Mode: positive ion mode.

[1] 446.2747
322.167 = 100
143.107 = 33 C8H15O2+
125.096 = 32 C8H13O+
323.171 = 30
107.086 = 23 C8H11+
99.044 = 16 C5H7O2+
59.050 = 14 C3H7O+
109.065 = 12 C7H9O+
89.060 = 11 C4H9O2+
123.081 = 11 C8H11O+
430.331 = 10
71.049 = 10 C4H7O+
81.070 = 10 C6H9+
127.076 = 9 C7H11O2+
95.085 = 9 C7H11+
109.101 = 9 C8H13+
95.049 = 9 C6H7O+
93.070 = 9 C7H9+
153.091 = 9 C9H13O2+
85.065 = 8 C5H9O+
149.096 = 8 C10H13O+
83.049 = 8 C5H7O+
Ion C22H40NO8+, likely [M+NH4]+ of C22H36O8; structure open. It comes off at 3.5 min.

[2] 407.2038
353.247 = 100
227.128 = 79 C12H19O4+
407.204 = 74 precursor
245.138 = 67 C12H21O5+
251.125 = 55 C12H20NaO4+
371.258 = 52
335.237 = 41
125.096 = 39 C8H13O+
203.092 = 38 C9H15O5+
307.242 = 36
373.186 = 35
325.253 = 34
145.101 = 34 C11H13+
213.164 = 33 C16H21+
147.117 = 32 C11H15+
343.263 = 32
354.251 = 31
189.112 = 29 C9H17O4+
161.132 = 27 C12H17+
133.101 = 27 C10H13+
107.086 = 26 C8H11+
159.117 = 25 C12H15+
Ion formula probably C20H32NaO7+. It comes off at 3.5 min.

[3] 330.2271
209.117 = 100
295.190 = 56 C17H27O4+ loss of H2O + NH3
127.112 = 18 C8H15O+
125.060 = 17 C7H9O2+
277.180 = 16 C17H25O3+ loss of 2 H2O + NH3
210.121 = 14
191.107 = 13
107.049 = 13 C7H7O+
95.086 = 13 C7H11+
155.107 = 12 C9H15O2+
121.101 = 11 C9H13+
107.086 = 10 C8H11+
163.112 = 10 C11H15O+
296.194 = 10
149.060 = 10 C9H9O2+
111.081 = 10 C7H11O+
181.122 = 9 C11H17O2+
169.086 = 9 C9H13O3+
109.101 = 9 C8H13+
81.070 = 8 C6H9+
123.081 = 8 C8H11O+
93.070 = 7 C7H9+
Ion C17H32NO5+, likely [M+NH4]+ of C17H28O5; structure open. It comes off at 3.5 min.

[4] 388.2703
125.096 = 100 C8H13O+
107.086 = 96 C8H11+
317.211 = 78 C20H29O3+ loss of H9NO3
83.049 = 77 C5H7O+
123.081 = 75 C8H11O+
81.070 = 74 C6H9+
335.221 = 72
95.086 = 71 C7H11+
99.044 = 66 C5H7O2+
93.070 = 63 C7H9+
141.091 = 60 C8H13O2+
89.060 = 60 C4H9O2+
97.065 = 58 C6H9O+
167.107 = 57 C10H15O2+
59.050 = 55 C3H7O+
149.096 = 54 C10H13O+
183.102 = 54 C10H15O3+
109.101 = 53 C8H13+
133.101 = 52 C10H13+
119.086 = 52 C9H11+
109.065 = 51 C7H9O+
101.060 = 51 C5H9O2+
Ion formula probably C20H38NO6+. It comes off at 3.5 min.

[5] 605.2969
180.102 = 100 C10H14NO2+
315.134 = 48 C17H19N2O4+
301.155 = 43 C17H21N2O3+
89.060 = 31
317.150 = 26 C17H21N2O4+
257.165 = 22 C16H21N2O+
133.086 = 17
303.170 = 15 C17H23N2O3+
316.137 = 10
299.139 = 9 C17H19N2O3+
143.107 = 8 C8H15O2+
87.044 = 8 C4H7O2+
125.097 = 7 C8H13O+
134.097 = 6 C9H12N+
59.050 = 6 C3H7O+
107.086 = 6 C8H11+
95.049 = 6 C6H7O+
123.081 = 5 C8H11O+
73.029 = 5 C3H5O2+
122.060 = 4 C7H8NO+
181.105 = 4
124.076 = 4 C7H10NO+
Ion formula probably C33H41N4O7+. Likely class: Tetrapyrroles and derivatives. It comes off at 3.6 min.

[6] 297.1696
109.065 = 100 C7H9O+
133.065 = 88 C9H9O+
99.044 = 75 C5H7O2+
123.081 = 67 C8H11O+
71.049 = 55 C4H7O+
154.123 = 53
127.112 = 52 C8H15O+
172.133 = 51
107.049 = 50 C7H7O+
263.164 = 50
81.070 = 47 C6H9+
99.080 = 46 C6H11O+
95.086 = 45 C7H11+
111.081 = 40 C7H11O+
93.070 = 40 C7H9+
210.121 = 39
126.092 = 38
245.117 = 38 C15H17O3+ loss of CH8O2
263.128 = 37 C15H19O4+ loss of CH6O
109.101 = 34 C8H13+
245.154 = 31
107.086 = 31 C8H11+
Ion formula probably C16H25O5+. It comes off at 3.6 min.

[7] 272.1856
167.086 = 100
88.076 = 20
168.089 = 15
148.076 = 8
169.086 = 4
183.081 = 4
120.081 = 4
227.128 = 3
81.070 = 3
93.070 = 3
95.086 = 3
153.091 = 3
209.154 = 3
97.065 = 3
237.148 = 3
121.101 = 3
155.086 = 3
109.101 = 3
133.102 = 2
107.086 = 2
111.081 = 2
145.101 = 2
Ion formula probably C14H26NO4+. Much of the strong signal is not assigned to this ion. It comes off at 3.6 min.

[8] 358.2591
209.118 = 100
295.190 = 81 C17H27O4+ loss of C2H9NO
155.107 = 46 C9H15O2+
234.113 = 43
127.112 = 42 C8H15O+
153.091 = 39 C9H13O2+
289.180 = 33
95.086 = 33 C7H11+
123.081 = 31 C8H11O+
125.096 = 31 C8H13O+
99.044 = 30 C5H7O2+
307.190 = 29
277.180 = 27 C17H25O3+ loss of C2H11NO2
81.070 = 27 C6H9+
107.086 = 27 C8H11+
135.081 = 26 C9H11O+
93.070 = 25 C7H9+
109.065 = 25 C7H9O+
95.049 = 24 C6H7O+
323.185 = 24
119.086 = 23 C9H11+
109.101 = 23 C8H13+
Ion formula probably C19H36NO5+. It comes off at 3.6 min.

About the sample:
Organism or sample type: Homo sapiens
Acquired on: Q Exactive
Study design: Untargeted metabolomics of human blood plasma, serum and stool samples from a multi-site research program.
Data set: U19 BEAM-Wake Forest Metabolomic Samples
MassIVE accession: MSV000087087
